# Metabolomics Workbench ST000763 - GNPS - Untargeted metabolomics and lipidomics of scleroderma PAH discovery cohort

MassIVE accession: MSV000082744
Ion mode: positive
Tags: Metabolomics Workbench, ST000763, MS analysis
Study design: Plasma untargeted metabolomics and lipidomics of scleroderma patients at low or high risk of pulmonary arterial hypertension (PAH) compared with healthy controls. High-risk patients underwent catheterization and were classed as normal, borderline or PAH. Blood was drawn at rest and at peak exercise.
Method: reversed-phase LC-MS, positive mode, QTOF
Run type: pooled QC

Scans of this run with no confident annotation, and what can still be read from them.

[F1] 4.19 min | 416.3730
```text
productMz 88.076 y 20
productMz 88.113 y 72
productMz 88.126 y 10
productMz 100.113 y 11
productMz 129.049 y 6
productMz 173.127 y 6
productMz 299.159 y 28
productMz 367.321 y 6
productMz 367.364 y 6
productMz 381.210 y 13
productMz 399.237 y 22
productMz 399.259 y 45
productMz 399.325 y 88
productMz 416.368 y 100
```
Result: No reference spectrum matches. No confident formula. Small ions: 100.113 C6H14N+, 88.113 C5H14N+, 88.076 C4H10NO+.

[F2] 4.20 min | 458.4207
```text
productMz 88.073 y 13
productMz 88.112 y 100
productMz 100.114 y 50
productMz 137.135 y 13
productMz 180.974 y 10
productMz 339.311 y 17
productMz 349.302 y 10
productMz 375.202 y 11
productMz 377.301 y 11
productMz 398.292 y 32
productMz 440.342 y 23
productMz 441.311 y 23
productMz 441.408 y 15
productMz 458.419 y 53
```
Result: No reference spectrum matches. No confident formula. Small ions: 88.112 C5H14N+.

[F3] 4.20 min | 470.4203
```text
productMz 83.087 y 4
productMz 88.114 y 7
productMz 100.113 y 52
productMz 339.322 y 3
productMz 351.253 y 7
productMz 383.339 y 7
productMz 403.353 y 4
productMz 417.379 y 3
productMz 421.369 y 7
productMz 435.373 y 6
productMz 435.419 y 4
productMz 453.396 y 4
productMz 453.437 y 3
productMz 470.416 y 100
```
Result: Tentative composition C28H56NO4+. Confidence 0.87.
Peak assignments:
  100.113 C6H14N+
  421.369 C27H49O3+ (CH7NO lost)
  453.396 C28H53O4+ (NH3 lost)
  470.416 C28H56NO4+ precursor

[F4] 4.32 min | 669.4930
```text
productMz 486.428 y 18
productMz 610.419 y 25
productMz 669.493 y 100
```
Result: Probably SM 30:1;O2, C35H71N2O6P, as [M+Na]+. Confidence 0.82.
Peak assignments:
  610.419 C32H62NNaO6P+ (C3H9N lost)
  669.493 C35H71N2NaO6P+ precursor

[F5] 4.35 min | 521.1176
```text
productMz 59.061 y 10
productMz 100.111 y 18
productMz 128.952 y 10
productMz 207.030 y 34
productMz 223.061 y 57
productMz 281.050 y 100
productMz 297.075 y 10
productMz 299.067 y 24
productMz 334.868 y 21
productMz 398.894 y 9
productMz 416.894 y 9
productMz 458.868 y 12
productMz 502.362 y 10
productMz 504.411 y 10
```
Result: Likely siloxane background ion. A better scan would help confirm this. Confidence 0.93.

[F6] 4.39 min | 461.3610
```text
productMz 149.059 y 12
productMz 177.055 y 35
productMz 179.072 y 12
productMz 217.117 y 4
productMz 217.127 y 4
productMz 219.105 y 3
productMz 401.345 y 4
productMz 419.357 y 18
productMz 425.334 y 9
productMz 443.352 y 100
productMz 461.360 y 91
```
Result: Likely formula C29H48O4 ([M+H]+, ion C29H49O4+). A better scan would help confirm this. Confidence 0.78.
Ranked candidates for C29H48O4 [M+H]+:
  5% Cc1c(O)c(C)c(C(=O)O)c2c1CCC(C)(CCCC(C)CCCC(C)CCCC(C)C)O2
  5% Cc1c(C)c2c(c(C(=O)O)c1O)CCC(C)(CCCC(C)CCCC(C)CCCC(C)C)O2
  90% something else
Peak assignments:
  149.059 C9H9O2+
  177.055 C10H9O3+
  443.352 C29H47O3+ (H2O lost)
  461.360 C29H49O4+ precursor

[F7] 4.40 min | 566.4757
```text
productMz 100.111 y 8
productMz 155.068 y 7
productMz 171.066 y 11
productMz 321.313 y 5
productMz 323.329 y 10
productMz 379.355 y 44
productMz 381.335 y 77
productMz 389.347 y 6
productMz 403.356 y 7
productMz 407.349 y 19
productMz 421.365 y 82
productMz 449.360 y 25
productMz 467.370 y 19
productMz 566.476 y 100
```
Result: Tentative composition C34H64NO5+. Confidence 0.56.
Peak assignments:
  100.111 C6H14N+
  171.066 C8H11O4+
  323.329 C22H43O+
  379.355 C25H47O2+
  381.335 C24H45O3+
  403.356 C27H47O2+
  407.349 C26H47O3+
  421.365 C27H49O3+
  449.360 C28H49O4+
  467.370 C28H51O5+ (C6H13N lost)
  566.476 C34H64NO5+ precursor

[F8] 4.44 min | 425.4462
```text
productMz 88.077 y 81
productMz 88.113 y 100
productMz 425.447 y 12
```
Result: Tentative composition C27H57N2O+. Confidence 0.51.
Peak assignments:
  88.077 C4H10NO+
  88.113 C5H14N+
  425.447 C27H57N2O+ precursor

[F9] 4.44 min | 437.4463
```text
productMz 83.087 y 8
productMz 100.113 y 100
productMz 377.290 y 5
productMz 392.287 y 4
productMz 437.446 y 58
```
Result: Likely formula C28H56N2O ([M+H]+, ion C28H57N2O+). Confidence 0.80.
Peak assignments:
  83.087 C6H11+
  100.113 C6H14N+
  437.446 C28H57N2O+ precursor

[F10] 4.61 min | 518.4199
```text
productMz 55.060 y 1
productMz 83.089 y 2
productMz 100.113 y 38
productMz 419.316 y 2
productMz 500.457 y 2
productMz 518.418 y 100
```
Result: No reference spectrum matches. Tentative formulas, best first: C32H56NO4+ (65% of fragment height). Assuming C32H56NO4+: fragment formulas: 419.316 C26H43O4+, 100.113 C6H14N+.

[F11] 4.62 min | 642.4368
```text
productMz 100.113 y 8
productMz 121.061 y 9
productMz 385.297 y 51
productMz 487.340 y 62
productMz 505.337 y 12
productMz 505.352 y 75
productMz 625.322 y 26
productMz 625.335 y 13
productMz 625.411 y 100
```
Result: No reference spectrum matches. Tentative formulas, best first: C38H60NO7+ (77% of fragment height). Assuming C38H60NO7+: fragments: 625.411 C38H57O7+, 505.352 C30H49O6+, 487.340 C30H47O5+. Precursor loses NH3 to 625.411.

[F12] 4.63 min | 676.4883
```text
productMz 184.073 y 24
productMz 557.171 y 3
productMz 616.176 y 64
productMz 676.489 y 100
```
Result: The ion is C36H71NO8P+.

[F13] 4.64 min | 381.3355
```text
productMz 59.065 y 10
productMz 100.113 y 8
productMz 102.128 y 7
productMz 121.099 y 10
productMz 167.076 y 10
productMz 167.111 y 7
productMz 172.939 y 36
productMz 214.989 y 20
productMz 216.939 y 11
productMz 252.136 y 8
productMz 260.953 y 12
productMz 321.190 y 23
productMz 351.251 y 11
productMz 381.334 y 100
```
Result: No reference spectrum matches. No confident formula. Small ions: 102.128 C6H16N+, 100.113 C6H14N+.

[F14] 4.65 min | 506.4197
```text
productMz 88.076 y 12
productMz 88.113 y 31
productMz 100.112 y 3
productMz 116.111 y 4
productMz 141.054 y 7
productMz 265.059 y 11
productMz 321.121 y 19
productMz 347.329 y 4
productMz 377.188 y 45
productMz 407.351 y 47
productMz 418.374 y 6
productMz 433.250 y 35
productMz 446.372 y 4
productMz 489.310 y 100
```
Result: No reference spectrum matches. No confident formula. Small ions: 88.113 C5H14N+, 88.076 C4H10NO+.

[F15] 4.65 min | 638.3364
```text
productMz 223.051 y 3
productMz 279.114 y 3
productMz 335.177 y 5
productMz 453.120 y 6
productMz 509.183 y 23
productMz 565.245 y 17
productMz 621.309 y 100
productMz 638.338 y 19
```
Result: Tentative composition C33H54NO7P2+. Confidence 0.59.
Ranked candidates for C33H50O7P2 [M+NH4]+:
  39% CC(C)(C)c1ccc(OP2OCC3(CO2)COP(=O)(Oc2ccc(C(C)(C)C)cc2C(C)(C)C)OC3)c(C(C)(C)C)c1
  61% something else
Peak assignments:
  453.120 C21H27O7P2+
  509.183 C25H35O7P2+
  565.245 C29H43O7P2+ (C4H11N lost)
  621.309 C33H51O7P2+ (NH3 lost)
  638.338 C33H54NO7P2+ precursor

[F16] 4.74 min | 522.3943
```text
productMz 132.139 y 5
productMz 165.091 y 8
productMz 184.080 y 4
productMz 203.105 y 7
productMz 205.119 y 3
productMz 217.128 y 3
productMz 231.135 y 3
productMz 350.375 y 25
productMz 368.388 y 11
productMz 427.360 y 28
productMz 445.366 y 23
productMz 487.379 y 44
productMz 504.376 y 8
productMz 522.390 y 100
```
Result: A weak lead: LPE O-22:1, C27H56NO6P, [M+H]+. A better scan would help confirm this. Confidence 0.68.
Peak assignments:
  132.139 C7H18NO+
  165.091 C10H13O2+
  203.105 C13H15O2+
  368.388 C24H50NO+
  522.390 C27H57NO6P+ precursor

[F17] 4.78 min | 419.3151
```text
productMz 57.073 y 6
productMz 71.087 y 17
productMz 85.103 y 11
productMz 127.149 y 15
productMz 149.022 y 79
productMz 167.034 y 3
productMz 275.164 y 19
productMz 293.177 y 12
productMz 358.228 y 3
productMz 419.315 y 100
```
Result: Likely Diisononyl phthalate, CC(C)CCCCCCOC(=O)c1ccccc1C(=O)OCCCCCCC(C)C or a close isomer (C26H42O4, [M+H]+). Likely class: Benzene and substituted derivatives. Confidence 0.76.
Ranked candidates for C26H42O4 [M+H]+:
  76% Diisononyl phthalate, CC(C)CCCCCCOC(=O)c1ccccc1C(=O)OCCCCCCC(C)C
  8% Bis(3,5,5-trimethylhexyl) phthalate, CC(CCOC(=O)c1ccccc1C(=O)OCCC(C)CC(C)(C)C)CC(C)(C)C
  16% something else
Peak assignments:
  127.149 C9H19+
  149.022 C8H5O3+
  275.164 C17H23O3+
  419.315 C26H43O4+ precursor

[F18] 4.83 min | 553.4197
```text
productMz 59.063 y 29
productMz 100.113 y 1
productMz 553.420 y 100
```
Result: The ion is C31H57N2O6+. Another ion of the same compound would help confirm this.

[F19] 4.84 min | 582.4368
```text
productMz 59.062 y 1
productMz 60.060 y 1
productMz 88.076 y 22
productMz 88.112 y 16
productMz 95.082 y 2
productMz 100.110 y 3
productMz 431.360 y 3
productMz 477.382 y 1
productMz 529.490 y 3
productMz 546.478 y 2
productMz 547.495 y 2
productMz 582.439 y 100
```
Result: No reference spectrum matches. Tentative formulas, best first: C33H60NO7+ (55% of fragment height). Small ions: 88.112 C5H14N+, 88.076 C4H10NO+.

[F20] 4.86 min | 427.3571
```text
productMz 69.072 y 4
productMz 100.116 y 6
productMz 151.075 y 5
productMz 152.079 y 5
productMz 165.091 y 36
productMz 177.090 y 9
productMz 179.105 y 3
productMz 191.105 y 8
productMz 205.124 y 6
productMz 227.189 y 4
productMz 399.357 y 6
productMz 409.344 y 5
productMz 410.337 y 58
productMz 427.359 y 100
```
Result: Tentative composition C29H47O2+. A better scan would help confirm this.

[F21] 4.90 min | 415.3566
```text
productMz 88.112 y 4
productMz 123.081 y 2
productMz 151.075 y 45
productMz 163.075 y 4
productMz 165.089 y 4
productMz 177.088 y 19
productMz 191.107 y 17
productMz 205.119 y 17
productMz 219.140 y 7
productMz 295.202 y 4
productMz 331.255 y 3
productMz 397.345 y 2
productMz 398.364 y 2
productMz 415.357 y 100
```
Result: Tentative composition C28H47O2+. Likely class: Prenol lipids. A better scan would help confirm this. Confidence 0.86.
Ranked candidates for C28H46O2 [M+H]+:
  23% CC(C)=CCCC(C)CCCC(C)CCCC1(C)CCc2cc(O)c(C)c(C)c2O1
  11% CC(C)=CCCC(C)CCCC(C)CCCC1(C)CCc2c(C)c(O)cc(C)c2O1
  66% something else
Peak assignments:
  123.081 C8H11O+
  151.075 C9H11O2+
  163.075 C10H11O2+
  191.107 C12H15O2+
  397.345 C28H45O+ (H2O lost)
  415.357 C28H47O2+ precursor

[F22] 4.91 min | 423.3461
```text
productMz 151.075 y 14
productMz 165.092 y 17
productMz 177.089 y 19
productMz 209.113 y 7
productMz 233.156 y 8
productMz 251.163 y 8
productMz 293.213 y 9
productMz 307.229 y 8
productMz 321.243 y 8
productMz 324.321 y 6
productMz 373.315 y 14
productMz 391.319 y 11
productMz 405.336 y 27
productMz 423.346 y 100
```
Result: Tentative composition C26H47O4+. A better scan would help confirm this.

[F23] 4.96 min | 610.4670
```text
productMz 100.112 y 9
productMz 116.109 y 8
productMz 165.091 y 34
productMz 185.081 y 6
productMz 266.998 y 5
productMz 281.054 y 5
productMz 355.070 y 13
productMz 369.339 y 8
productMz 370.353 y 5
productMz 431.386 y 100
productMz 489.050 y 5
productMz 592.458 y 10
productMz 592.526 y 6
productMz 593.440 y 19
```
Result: [M+NH4]+ of C35H60O7; a weak lead is Cc1c(C)c2c(c(C)c1OC1OC(CO)C(O)C(O)C1O)CCC(C)(CCCC(C)CCCC(C)CCCC(C)C)O2 or something close to it. Likely class: Prenol lipids. Confidence 0.62.
Ranked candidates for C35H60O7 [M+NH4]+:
  62% Cc1c(C)c2c(c(C)c1OC1OC(CO)C(O)C(O)C1O)CCC(C)(CCCC(C)CCCC(C)CCCC(C)C)O2
  5% Cc1c(C)c2c(c(C)c1OC1OC(C(O)CO)C(O)C1O)CCC(C)(CCCC(C)CCCC(C)CCCC(C)C)O2
  33% something else
Peak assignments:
  165.091 C10H13O2+
  185.081 C9H13O4+
  431.386 C29H51O2+
  592.458 C35H62NO6+ (H2O lost)
  593.440 C35H61O7+ (NH3 lost)

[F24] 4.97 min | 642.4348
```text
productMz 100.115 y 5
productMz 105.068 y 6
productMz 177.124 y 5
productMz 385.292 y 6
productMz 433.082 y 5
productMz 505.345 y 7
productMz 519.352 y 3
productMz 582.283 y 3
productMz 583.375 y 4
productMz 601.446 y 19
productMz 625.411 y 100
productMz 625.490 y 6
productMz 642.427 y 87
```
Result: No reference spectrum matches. No confident formula. Precursor loses NH3 to 625.411.

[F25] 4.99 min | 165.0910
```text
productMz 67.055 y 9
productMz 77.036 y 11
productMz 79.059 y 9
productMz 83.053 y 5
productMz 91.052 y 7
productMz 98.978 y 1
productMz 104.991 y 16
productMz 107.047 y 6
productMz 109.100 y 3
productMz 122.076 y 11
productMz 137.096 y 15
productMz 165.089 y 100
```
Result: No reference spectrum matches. No confident formula. Precursor loses CO to 137.096. Small ions: 67.055 C5H7+.

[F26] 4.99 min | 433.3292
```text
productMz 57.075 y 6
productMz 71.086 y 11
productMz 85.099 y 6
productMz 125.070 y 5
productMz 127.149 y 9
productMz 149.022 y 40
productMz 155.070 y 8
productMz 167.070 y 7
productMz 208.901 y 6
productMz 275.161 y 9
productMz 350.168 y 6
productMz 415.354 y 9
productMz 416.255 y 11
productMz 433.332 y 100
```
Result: Likely formula C27H44O4 ([M+H]+, ion C27H45O4+). Confidence 0.73.
Peak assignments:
  71.086 C5H11+
  127.149 C9H19+
  149.022 C8H5O3+
  155.070 C8H11O3+
  167.070 C9H11O3+
  433.332 C27H45O4+ precursor

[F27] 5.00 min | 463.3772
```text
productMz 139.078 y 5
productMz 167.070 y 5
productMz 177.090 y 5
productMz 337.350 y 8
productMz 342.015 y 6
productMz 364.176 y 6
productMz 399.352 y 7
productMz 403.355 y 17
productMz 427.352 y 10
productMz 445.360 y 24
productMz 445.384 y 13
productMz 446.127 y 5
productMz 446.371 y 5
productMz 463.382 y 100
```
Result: Tentative composition C29H51O4+.

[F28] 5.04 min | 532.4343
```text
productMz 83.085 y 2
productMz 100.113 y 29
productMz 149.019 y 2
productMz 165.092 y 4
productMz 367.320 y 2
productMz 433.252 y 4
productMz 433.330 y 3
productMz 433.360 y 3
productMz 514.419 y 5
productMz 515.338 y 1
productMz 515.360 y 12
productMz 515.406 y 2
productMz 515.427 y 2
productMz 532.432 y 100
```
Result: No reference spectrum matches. No confident formula. Small ions: 165.092 C10H13O2+, 83.085 C6H11+.

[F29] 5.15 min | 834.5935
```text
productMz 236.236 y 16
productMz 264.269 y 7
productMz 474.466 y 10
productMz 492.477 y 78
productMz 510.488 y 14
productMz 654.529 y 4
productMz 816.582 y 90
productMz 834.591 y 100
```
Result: A weak lead: Hex2Cer 32:1;O2, C44H83NO13, [M+H]+. Confidence 0.57.
Peak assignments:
  236.236 C16H30N+
  264.269 C18H34N+
  474.466 C32H60NO+
  492.477 C32H62NO2+
  510.488 C32H64NO3+
  654.529 C38H72NO7+
  816.582 C44H82NO12+ (H2O lost)
  834.591 C44H84NO13+ precursor
